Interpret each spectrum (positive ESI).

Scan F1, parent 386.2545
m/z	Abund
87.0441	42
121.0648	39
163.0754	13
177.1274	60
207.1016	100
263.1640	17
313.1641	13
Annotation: Fragments with one fitting formula: 121.0648 C8H9O+, 87.0441 C4H7O2+. Observed at 527 s.

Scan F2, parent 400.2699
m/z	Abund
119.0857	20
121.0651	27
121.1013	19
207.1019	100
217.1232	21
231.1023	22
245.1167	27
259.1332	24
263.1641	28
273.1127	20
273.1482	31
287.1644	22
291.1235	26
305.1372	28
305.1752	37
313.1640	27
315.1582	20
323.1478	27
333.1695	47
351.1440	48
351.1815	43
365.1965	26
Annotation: Fragments with one fitting formula: 121.1013 C9H13+, 121.0651 C8H9O+, 119.0857 C9H11+. Observed at 529 s.

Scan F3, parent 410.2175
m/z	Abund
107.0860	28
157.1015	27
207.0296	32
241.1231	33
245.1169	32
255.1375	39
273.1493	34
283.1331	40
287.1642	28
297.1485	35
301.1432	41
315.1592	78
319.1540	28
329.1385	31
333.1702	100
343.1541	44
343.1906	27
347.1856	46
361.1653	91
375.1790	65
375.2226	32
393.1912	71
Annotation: Fragments with one fitting formula: 157.1015 C12H13+, 107.0860 C8H11+. Observed at 529 s.

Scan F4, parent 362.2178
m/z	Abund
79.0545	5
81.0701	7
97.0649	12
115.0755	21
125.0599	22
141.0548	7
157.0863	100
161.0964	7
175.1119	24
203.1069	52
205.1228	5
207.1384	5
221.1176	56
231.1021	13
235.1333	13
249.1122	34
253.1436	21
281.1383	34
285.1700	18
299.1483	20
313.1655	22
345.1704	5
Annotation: Fragments with one fitting formula: 157.0863 C8H13O3+, 141.0548 C7H9O3+, 125.0599 C7H9O2+, 115.0755 C6H11O2+, 97.0649 C6H9O+, 81.0701 C6H9+, 79.0545 C6H7+. Observed at 530 s.

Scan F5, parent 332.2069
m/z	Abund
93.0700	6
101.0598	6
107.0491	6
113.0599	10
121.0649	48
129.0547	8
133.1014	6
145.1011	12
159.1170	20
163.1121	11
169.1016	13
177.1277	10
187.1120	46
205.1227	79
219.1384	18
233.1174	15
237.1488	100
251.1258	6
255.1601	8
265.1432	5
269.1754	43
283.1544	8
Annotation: Fragments with one fitting formula: 129.0547 C6H9O3+, 121.0649 C8H9O+, 113.0599 C6H9O2+, 107.0491 C7H7O+, 101.0598 C5H9O2+, 93.0700 C7H9+. Observed at 530 s.

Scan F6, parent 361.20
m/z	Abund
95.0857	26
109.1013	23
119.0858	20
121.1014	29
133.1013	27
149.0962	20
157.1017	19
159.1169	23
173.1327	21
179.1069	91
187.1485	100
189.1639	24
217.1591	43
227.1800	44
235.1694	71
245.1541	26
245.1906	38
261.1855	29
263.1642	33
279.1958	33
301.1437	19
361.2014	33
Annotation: Fragments with one fitting formula: 173.1327 C13H17+, 159.1169 C12H15+, 157.1017 C12H13+, 149.0962 C10H13O+, 133.1013 C10H13+, 121.1014 C9H13+, 119.0858 C9H11+, 109.1013 C8H13+, 95.0857 C7H11+. Observed at 531 s.

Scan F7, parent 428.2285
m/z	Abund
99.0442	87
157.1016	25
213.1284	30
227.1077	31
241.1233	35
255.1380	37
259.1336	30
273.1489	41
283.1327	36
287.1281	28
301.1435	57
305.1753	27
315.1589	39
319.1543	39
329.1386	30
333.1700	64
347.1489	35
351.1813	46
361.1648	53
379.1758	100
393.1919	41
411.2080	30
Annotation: Fragments with one fitting formula: 157.1016 C12H13+, 99.0442 C5H7O2+. Observed at 533 s.

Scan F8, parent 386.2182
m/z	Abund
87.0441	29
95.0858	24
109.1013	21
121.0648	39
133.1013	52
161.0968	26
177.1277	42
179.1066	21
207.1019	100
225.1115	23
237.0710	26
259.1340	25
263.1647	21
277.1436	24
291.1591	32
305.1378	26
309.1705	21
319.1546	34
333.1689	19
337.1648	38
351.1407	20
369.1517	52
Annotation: Fragments with one fitting formula: 133.1013 C10H13+, 121.0648 C8H9O+, 109.1013 C8H13+, 95.0858 C7H11+, 87.0441 C4H7O2+. Observed at 535 s.

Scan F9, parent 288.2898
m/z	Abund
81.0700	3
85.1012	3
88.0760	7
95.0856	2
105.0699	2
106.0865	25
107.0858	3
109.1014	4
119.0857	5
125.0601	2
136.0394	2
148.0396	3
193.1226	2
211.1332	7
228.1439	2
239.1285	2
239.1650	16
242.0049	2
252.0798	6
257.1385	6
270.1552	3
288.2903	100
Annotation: Fragments with one fitting formula: 106.0865 C4H12NO2+, 88.0760 C4H10NO+, 85.1012 C6H13+, 81.0700 C6H9+. Observed at 535 s.

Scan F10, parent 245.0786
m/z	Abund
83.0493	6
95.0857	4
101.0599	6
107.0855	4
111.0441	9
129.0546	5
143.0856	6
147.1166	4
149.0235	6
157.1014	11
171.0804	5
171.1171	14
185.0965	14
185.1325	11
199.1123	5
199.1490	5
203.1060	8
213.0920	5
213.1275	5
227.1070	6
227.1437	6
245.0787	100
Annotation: Fragments with one fitting formula: 143.0856 C11H11+, 129.0546 C6H9O3+, 111.0441 C6H7O2+, 107.0855 C8H11+, 101.0599 C5H9O2+, 95.0857 C7H11+, 83.0493 C5H7O+. Observed at 536 s.

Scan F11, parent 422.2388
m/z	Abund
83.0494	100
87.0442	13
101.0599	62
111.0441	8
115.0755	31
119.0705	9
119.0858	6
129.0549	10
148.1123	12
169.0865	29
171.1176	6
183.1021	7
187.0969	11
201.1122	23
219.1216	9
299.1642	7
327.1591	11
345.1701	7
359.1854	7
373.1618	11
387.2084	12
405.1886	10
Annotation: Fragments with one fitting formula: 171.1176 C13H15+, 169.0865 C9H13O3+, 148.1123 C10H14N+, 129.0549 C6H9O3+, 119.0858 C9H11+, 119.0705 C5H11O3+, 115.0755 C6H11O2+, 111.0441 C6H7O2+, 101.0599 C5H9O2+, 87.0442 C4H7O2+, 83.0494 C5H7O+. Observed at 536 s.

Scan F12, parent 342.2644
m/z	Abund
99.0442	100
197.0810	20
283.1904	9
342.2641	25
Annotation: Fragments with one fitting formula: 99.0442 C5H7O2+. Observed at 537 s.

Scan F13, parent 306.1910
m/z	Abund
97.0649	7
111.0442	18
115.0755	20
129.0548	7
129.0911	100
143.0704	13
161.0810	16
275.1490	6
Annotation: Fragments with one fitting formula: 161.0810 C7H13O4+, 143.0704 C7H11O3+, 129.0911 C7H13O2+, 129.0548 C6H9O3+, 115.0755 C6H11O2+, 97.0649 C6H9O+. Observed at 537 s.

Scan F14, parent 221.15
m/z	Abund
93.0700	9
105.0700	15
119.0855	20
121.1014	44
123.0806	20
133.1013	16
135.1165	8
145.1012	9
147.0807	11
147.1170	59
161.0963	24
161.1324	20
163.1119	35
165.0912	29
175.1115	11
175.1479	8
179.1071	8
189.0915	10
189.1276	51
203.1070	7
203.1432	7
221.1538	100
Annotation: Unassigned. Observed at 538 s.

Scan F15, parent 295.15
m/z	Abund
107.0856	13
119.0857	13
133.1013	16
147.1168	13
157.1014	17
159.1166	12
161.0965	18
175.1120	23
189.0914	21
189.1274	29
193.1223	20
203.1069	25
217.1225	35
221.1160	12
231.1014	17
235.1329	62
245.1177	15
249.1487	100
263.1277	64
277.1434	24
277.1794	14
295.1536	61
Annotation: Fragments with one fitting formula: 159.1166 C12H15+, 157.1014 C12H13+, 133.1013 C10H13+, 119.0857 C9H11+, 107.0856 C8H11+. Observed at 540 s.

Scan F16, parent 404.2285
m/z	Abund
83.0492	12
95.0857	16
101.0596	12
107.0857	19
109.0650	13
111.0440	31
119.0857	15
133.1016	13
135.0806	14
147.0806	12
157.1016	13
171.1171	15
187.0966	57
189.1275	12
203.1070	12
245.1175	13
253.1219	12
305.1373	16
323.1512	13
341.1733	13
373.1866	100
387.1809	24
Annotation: Fragments with one fitting formula: 171.1171 C13H15+, 157.1016 C12H13+, 135.0806 C9H11O+, 133.1016 C10H13+, 119.0857 C9H11+, 111.0440 C6H7O2+, 109.0650 C7H9O+, 107.0857 C8H11+, 101.0596 C5H9O2+, 95.0857 C7H11+, 83.0492 C5H7O+. Observed at 541 s.

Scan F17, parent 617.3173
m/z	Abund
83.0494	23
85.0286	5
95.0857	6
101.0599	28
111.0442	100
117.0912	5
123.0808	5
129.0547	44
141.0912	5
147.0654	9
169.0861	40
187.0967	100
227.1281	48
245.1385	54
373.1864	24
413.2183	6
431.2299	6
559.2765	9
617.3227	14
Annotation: Fragments with one fitting formula: 169.0861 C9H13O3+, 147.0654 C6H11O4+, 129.0547 C6H9O3+, 117.0912 C6H13O2+, 111.0442 C6H7O2+, 101.0599 C5H9O2+, 95.0857 C7H11+, 85.0286 C4H5O2+, 83.0494 C5H7O+. Observed at 542 s.

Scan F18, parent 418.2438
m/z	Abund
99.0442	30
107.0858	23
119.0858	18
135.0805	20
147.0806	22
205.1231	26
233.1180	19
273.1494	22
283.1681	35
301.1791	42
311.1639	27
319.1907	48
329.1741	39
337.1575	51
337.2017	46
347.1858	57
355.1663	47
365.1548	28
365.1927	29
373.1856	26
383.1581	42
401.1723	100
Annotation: Fragments with one fitting formula: 135.0805 C9H11O+, 119.0858 C9H11+, 107.0858 C8H11+, 99.0442 C5H7O2+. Observed at 542 s.

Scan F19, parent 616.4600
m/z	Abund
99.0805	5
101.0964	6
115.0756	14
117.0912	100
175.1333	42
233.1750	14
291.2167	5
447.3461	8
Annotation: Fragments with one fitting formula: 117.0912 C6H13O2+, 115.0756 C6H11O2+, 101.0964 C6H13O+. Observed at 547 s.

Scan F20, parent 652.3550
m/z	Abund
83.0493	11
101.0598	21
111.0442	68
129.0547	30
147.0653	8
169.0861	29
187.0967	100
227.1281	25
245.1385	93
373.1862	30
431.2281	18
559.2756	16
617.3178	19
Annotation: Fragments with one fitting formula: 169.0861 C9H13O3+, 147.0653 C6H11O4+, 129.0547 C6H9O3+, 111.0442 C6H7O2+, 101.0598 C5H9O2+, 83.0493 C5H7O+. Observed at 547 s.

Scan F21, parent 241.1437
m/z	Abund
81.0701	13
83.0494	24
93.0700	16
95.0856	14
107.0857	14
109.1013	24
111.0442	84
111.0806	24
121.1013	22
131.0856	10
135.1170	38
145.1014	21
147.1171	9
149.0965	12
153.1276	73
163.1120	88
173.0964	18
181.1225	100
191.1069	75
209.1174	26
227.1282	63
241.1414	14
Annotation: Fragments with one fitting formula: 163.1120 C11H15O+, 153.1276 C10H17O+, 149.0965 C10H13O+, 147.1171 C11H15+, 135.1170 C10H15+, 121.1013 C9H13+, 111.0806 C7H11O+, 111.0442 C6H7O2+, 109.1013 C8H13+, 107.0857 C8H11+, 95.0856 C7H11+, 93.0700 C7H9+, 83.0494 C5H7O+, 81.0701 C6H9+. Observed at 548 s.

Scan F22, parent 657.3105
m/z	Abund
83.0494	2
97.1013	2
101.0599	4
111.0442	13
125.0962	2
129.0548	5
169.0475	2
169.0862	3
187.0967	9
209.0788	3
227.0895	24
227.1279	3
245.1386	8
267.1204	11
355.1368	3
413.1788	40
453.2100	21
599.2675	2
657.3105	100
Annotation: Fragments with one fitting formula: 169.0862 C9H13O3+, 129.0548 C6H9O3+, 125.0962 C8H13O+, 111.0442 C6H7O2+, 101.0599 C5H9O2+, 83.0494 C5H7O+. Observed at 548 s.

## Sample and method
Source given for the study: environmental samples
Acquired on: Q Exactive
Study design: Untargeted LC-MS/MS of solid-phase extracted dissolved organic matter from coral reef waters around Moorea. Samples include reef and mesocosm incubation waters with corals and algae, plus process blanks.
Extract: solid-phase extraction (PPL)
Setting: coral reef, Moorea
Material: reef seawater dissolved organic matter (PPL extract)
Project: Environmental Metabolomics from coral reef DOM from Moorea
